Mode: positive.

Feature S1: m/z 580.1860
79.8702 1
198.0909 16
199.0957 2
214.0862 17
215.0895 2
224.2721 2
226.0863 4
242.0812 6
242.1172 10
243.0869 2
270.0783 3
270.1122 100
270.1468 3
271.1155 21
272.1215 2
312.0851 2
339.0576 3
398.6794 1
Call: No confident formula. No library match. RT 174 s.

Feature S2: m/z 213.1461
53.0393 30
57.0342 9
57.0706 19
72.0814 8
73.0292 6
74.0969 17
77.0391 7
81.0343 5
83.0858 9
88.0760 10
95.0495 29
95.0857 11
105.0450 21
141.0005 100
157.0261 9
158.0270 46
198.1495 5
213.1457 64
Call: Small ions: 74.0969 C4H12N+. No confident formula. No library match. RT 177 s.

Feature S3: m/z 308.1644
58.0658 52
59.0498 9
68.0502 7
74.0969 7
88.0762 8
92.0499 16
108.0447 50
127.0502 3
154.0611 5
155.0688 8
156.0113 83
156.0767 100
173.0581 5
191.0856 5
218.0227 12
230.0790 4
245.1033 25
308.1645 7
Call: Small ions: 108.0447 C6H6NO+, 92.0499 C6H6N+, 88.0762 C4H10NO+, 74.0969 C4H12N+. No confident formula. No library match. RT 177 s.

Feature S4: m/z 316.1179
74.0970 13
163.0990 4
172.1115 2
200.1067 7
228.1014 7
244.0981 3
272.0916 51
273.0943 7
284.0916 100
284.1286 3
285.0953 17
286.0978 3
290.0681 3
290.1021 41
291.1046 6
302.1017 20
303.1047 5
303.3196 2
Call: C17H18NO5+; most likely C17H17NO5 as [M+H]+. No structure assigned. Estimated probability 0.90. RT 178 s.
Annotated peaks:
  290.1021 C15H16NO5+ (loss of C2H2)
  284.0916 C16H14NO4+ (loss of CH4O)
  272.0916 C15H14NO4+ (loss of C2H4O)
  200.1067 C13H14NO+ (loss of C4H4O4)

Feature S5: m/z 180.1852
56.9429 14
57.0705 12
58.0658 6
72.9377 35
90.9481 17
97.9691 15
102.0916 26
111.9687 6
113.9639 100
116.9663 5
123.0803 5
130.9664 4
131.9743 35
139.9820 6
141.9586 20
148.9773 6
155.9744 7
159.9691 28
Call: No confident formula. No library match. RT 179 s.

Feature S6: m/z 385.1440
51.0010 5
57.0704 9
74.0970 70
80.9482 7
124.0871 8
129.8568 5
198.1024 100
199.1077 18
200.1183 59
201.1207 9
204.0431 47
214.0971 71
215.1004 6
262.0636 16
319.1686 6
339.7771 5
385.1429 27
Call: C18H21N6O2S+; most likely C18H20N6O2S as [M+H]+. No structure assigned. Likely class: Benzene and substituted derivatives. Estimated probability 0.95. RT 187 s.
Annotated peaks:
  385.1429 C18H21N6O2S+ (precursor)
  262.0636 C10H10N6OS+•
  200.1183 C12H14N3+ (loss of C6H7N3O2S)
  124.0871 C6H10N3+
  74.0970 C4H12N+
  57.0704 C4H9+
Chance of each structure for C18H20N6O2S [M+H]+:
  Cc1cc(C)nc(Nc2ccc(S(=O)(=O)Nc3nc(C)cc(C)n3)cc2)n1 (in silico): 23%
  none of these: 77%

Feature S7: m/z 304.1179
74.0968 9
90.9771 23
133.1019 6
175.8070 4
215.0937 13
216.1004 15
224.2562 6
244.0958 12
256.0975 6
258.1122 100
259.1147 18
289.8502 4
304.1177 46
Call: C16H18NO5+; most likely C16H17NO5 as [M+H]+. No structure assigned. Estimated probability 0.88. RT 187 s.
Annotated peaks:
  304.1177 C16H18NO5+ (precursor)
  258.1122 C15H16NO3+ (loss of CH2O2)
  256.0975 C15H14NO3+ (loss of CH4O2)
  215.0937 C13H13NO2+•
  133.1019 C10H13+ (loss of C6H5NO5)
  74.0968 C4H12N+

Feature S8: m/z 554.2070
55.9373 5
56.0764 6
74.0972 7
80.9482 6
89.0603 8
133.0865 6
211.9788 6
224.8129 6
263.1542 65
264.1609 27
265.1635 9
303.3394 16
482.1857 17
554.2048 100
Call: Small ions: 133.0865 C6H13O3+, 89.0603 C4H9O2+. No confident formula. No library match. RT 188 s.

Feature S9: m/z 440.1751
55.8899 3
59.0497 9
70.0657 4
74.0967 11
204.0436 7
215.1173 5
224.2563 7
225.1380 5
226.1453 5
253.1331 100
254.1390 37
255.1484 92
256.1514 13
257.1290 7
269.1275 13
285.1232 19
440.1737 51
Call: Small ions: 74.0967 C4H12N+, 59.0497 C3H7O+. No confident formula. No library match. RT 191 s.

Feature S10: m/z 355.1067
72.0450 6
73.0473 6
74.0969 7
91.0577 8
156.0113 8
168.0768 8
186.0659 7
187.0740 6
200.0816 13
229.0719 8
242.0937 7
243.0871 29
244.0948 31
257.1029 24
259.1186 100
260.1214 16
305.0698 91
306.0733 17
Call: C14H19N4O5S+; most likely C14H18N4O5S as [M+H]+. No structure assigned. RT 192 s.

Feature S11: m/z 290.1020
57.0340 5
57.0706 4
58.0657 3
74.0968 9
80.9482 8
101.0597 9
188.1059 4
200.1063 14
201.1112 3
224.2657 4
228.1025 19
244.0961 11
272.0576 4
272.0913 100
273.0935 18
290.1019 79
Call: C15H16NO5+; most likely C15H15NO5 as [M+H]+. No structure assigned. RT 193 s.

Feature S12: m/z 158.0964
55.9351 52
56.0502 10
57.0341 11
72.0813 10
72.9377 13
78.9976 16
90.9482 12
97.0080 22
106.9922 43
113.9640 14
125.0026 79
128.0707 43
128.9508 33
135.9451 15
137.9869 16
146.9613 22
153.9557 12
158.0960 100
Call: No confident formula. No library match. RT 194 s.

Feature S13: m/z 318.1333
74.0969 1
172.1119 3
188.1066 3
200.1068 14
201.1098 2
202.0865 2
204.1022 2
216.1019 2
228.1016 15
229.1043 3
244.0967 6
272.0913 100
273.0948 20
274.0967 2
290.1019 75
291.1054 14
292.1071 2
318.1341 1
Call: C17H20NO5+; most likely C17H19NO5 as [M+H]+. No structure assigned. RT 195 s.

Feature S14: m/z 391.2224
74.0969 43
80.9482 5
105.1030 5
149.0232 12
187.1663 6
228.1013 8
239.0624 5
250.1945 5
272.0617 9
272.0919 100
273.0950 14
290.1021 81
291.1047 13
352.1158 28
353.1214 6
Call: Small ions: 105.1030 C4H13N2O+, 74.0969 C4H12N+. No confident formula. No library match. RT 195 s.

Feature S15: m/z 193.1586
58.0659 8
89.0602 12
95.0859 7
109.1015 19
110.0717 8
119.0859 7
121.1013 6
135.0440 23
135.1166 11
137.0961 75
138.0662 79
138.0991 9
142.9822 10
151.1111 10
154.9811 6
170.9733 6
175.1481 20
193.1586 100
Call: Losses from the precursor: H2O to 175.1481, C3H6 to 151.1111, C4H8 to 137.0961. Small ions: 137.0961 C9H13O+, 121.1013 C9H13+, 119.0859 C9H11+, 109.1015 C8H13+, 95.0859 C7H11+. No confident formula. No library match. RT 196 s.

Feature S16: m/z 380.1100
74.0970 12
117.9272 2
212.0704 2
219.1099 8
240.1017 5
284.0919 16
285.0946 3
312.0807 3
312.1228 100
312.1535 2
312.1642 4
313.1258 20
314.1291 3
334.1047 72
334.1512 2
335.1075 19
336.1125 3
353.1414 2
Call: Best ion formula, uncertain: C19H19NNaO6+. This ion alone may not settle the call. RT 197 s.

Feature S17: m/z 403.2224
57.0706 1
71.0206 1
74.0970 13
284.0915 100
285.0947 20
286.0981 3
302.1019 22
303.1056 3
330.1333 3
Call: Best ion formula, uncertain: C22H31N2O5+. Some main peaks are unassigned, so the spectrum may be mixed. RT 197 s.

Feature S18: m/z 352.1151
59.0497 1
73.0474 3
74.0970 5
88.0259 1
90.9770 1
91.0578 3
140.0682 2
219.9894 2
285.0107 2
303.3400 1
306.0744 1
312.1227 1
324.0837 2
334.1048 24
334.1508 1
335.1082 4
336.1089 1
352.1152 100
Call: Losses from the precursor: H2O to 334.1048. Small ions: 74.0970 C4H12N+. No confident formula. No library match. RT 197 s.

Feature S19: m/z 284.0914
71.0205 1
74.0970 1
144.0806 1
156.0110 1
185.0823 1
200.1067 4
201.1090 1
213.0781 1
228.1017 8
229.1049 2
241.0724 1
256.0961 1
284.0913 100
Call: Best ion formula, uncertain: C16H14NO4+. Estimated probability 0.68. RT 198 s.
Annotated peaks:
  284.0913 C16H14NO4+ (precursor)
  228.1017 C14H14NO2+ (loss of C2O2)
  213.0781 C13H11NO2+•
  200.1067 C13H14NO+ (loss of C3O3)
  144.0806 C10H10N+ (loss of C6H4O4)

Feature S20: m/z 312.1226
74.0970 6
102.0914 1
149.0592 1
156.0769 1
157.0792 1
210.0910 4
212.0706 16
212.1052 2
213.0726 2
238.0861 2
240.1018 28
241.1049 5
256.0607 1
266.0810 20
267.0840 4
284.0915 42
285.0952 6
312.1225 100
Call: C18H18NO4+; most likely C18H17NO4 as [M+H]+. No structure assigned. Estimated probability 0.84. RT 198 s.
Annotated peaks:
  312.1225 C18H18NO4+ (precursor)
  284.0915 C16H14NO4+ (loss of C2H4)
  266.0810 C16H12NO3+ (loss of C2H6O)
  240.1018 C15H14NO2+ (loss of C3H4O2)
  238.0861 C15H12NO2+ (loss of C3H6O2)
  212.0706 C13H10NO2+ (loss of C5H8O2)
  210.0910 C14H12NO+ (loss of C4H6O3)
Chance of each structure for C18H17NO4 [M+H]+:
  CCOC(=O)c1oc2c(c1C)c(=O)n1c3c(cccc23)CCC1 (in silico): 10%
  none of these: 90%

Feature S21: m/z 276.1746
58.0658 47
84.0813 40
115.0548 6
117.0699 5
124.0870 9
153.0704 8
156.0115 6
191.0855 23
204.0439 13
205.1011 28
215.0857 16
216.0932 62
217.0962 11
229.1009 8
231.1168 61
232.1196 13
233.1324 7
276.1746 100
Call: Likely cyclobenzaprine, CN(C)CCC=C1c2ccccc2C=Cc2ccccc21 (C20H21N, [M+H]+). Likely class: Dibenzocycloheptenes. Estimated probability 0.74. RT 201 s.
Annotated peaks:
  276.1746 C20H22N+ (precursor)
  233.1324 C18H17+ (loss of C2H5N)
  231.1168 C18H15+ (loss of C2H7N)
  216.0932 C17H12+•
  205.1011 C16H13+ (loss of C4H9N)
  191.0855 C15H11+ (loss of C5H11N)
  153.0704 C12H9+ (loss of C8H13N)
  117.0699 C9H9+ (loss of C11H13N)
  115.0548 C9H7+ (loss of C11H15N)
  84.0813 C5H10N+ (loss of C15H12)
  58.0658 C3H8N+ dimethyliminium
Chance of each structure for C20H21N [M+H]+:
  cyclobenzaprine, CN(C)CCC=C1c2ccccc2C=Cc2ccccc21: 74%
  none of these: 26%

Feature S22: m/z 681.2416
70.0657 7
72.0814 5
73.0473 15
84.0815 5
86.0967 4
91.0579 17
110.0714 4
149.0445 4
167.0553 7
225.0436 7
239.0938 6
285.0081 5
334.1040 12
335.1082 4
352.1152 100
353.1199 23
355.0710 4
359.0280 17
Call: Small ions: 84.0815 C5H10N+, 70.0657 C4H8N+. No confident formula. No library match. RT 203 s.

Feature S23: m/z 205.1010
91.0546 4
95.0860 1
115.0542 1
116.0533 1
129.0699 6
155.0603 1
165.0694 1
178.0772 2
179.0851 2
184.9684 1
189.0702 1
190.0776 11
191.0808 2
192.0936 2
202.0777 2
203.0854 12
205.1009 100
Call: Composition C16H13+; not identified further. Estimated probability 0.98. RT 205 s.
Annotated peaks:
  205.1009 C16H13+ (precursor)
  192.0936 C15H12+•
  190.0776 C15H10+•
  189.0702 C15H9+ (loss of CH4)
  179.0851 C14H11+ (loss of C2H2)
  178.0772 C14H10+•
  165.0694 C13H9+ (loss of C3H4)
  129.0699 C10H9+ (loss of C6H4)
  115.0542 C9H7+ (loss of C7H6)
  91.0546 C7H7+ (loss of C9H6)

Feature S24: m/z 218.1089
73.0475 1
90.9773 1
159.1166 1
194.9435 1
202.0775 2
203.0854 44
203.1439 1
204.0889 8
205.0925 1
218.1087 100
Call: Ranked ion formulas (unconfirmed): C12H13FN3+ (50% of fragment height). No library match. RT 205 s.

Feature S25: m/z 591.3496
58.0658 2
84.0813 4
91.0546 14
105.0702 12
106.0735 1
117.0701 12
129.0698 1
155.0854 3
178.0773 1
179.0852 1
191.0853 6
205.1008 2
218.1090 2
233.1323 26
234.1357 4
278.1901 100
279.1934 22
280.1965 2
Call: Small ions: 117.0701 C9H9+, 105.0702 C8H9+, 91.0546 C7H7+. No confident formula. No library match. RT 206 s.

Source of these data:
MS platform: Q Exactive HF
Study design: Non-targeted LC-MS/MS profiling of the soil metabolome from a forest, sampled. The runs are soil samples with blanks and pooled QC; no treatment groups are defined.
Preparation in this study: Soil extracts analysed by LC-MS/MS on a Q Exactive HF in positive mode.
Run type: pooled QC
Title: Tuebingen Forest Soil Meta-Metabolome
